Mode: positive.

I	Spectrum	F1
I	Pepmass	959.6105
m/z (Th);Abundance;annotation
522.3541;1000;
480.3072;646;
339.2880;490;C21H39O3+
184.0724;342;C5H15NO4P+
523.3575;269;
462.2975;177;
481.3094;149;
340.2912;94;
104.1061;79;C5H14NO+
524.3589;67;
216.0603;59;
482.3148;44;
504.3418;43;C26H51NO6P+
463.3015;41;
419.2548;37;
496.3342;32;
341.2946;32;
185.0753;32;
482.3585;31;
438.3001;29;
258.1058;28;
265.2480;27;
198.0497;24;
308.2937;23;
518.3229;23;
155.0101;23;
505.3544;21;
524.2695;21;
284.2954;17;
459.2498;16;
420.2581;16;
439.3026;15;
955.5392;15;
504.4159;14;
245.0741;13;
142.0250;13;
END
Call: Tentative composition C46H93N2O14P2+. Class: Glycerophospholipids. Retention 8.9 min.

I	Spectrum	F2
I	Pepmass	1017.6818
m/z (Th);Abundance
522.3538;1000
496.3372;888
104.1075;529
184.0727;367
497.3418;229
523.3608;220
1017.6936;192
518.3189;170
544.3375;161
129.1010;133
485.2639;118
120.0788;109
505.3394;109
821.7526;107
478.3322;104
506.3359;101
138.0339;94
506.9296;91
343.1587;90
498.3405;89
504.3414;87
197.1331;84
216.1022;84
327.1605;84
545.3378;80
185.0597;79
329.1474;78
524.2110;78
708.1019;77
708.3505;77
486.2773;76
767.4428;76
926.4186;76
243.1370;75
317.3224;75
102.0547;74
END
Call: By mass alone: 104.1075 C5H14NO+, 102.0547 C4H8NO2+. Possible markers: 104.1075 (choline). Retention 9.0 min.

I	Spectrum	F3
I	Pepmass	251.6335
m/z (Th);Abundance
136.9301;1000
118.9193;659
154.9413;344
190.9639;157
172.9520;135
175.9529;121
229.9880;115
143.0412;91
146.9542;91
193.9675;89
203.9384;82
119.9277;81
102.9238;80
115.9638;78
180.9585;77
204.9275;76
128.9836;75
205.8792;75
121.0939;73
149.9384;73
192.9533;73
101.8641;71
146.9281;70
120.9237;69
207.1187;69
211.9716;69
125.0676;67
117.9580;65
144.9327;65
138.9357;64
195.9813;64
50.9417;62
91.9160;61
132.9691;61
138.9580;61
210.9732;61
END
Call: Reads as inorganic or metal-containing ion. Retention 9.1 min.

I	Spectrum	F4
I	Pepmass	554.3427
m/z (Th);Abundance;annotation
369.3322;1000;
184.0717;750;C5H15NO4P+
370.3341;556;
155.0096;312;C3H8O5P+
552.3989;248;
125.0094;219;C5H3NO3+•
173.0212;196;C3H10O6P+
382.3309;192;C23H44NO3+
185.0720;160;
199.0289;160;
385.3196;156;
98.9850;146;
448.7319;146;
449.3038;142;C23H46O6P+
337.2752;137;C24H35N+•
149.1361;133;
321.2399;133;
145.1696;129;
365.2096;127;C17H34O6P+
199.0569;125;
301.1397;125;C11H26O7P+
298.9807;123;
195.0639;121;C10H11O4+
255.0471;121;
113.1289;119;
225.1063;119;
356.0596;117;
430.9116;117;
104.1072;115;C5H14NO+
384.3526;115;
484.4315;115;
97.1080;113;
178.8792;113;
364.0595;113;
151.1504;112;
245.0458;112;
END
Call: Tentative composition C26H53NO9P+. Retention 10.2 min.

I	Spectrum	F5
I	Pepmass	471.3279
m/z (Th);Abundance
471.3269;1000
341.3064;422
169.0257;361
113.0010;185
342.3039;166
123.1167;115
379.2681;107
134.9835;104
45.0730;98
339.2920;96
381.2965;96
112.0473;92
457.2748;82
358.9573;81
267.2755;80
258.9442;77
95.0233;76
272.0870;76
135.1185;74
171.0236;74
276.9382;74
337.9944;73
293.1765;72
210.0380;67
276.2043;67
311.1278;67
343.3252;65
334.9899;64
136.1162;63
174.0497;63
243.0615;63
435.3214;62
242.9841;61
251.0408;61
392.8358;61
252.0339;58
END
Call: By mass alone: 123.1167 C9H15+, 95.0233 C4H3N2O+. Retention 10.6 min.

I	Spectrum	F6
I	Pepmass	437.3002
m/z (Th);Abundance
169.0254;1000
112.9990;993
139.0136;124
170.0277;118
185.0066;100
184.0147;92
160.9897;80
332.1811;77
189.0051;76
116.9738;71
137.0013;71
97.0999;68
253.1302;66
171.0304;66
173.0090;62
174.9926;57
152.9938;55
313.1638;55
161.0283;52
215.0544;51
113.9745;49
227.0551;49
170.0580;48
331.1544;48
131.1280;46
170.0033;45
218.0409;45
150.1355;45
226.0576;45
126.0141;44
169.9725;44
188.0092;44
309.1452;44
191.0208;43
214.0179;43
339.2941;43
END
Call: By mass alone: 97.0999 C7H13+. Candidate ion formulas, none certain: C22H46O6P+ (61% of fragment height). Retention 11.3 min.

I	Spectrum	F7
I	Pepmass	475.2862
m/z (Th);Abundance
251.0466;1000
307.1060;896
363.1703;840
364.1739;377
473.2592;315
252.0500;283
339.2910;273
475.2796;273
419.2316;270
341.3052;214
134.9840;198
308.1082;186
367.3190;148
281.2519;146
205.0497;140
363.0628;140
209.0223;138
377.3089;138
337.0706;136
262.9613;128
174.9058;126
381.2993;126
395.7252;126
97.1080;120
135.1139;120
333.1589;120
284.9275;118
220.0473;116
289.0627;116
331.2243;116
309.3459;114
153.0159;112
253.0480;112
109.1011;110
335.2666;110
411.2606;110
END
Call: Mass differences fit H3PO4 to 377.3089. By mass alone: 109.1011 C8H13+. Retention 11.4 min.

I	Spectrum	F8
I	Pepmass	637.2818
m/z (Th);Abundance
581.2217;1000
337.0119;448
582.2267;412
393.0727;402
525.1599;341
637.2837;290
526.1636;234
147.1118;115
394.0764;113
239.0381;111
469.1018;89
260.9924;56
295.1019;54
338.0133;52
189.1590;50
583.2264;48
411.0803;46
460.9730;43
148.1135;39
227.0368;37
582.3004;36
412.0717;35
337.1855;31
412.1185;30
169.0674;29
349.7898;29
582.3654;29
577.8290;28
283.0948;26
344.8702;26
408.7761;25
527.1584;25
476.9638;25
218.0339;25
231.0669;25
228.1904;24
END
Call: Mass differences fit C4H8 to 581.2217. By mass alone: 147.1118 C6H15N2O2+. Retention 11.7 min.

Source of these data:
Organism: Homo sapiens
MS platform: maXis
Sample: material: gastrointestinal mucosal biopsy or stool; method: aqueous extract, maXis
Data set: Human dataset
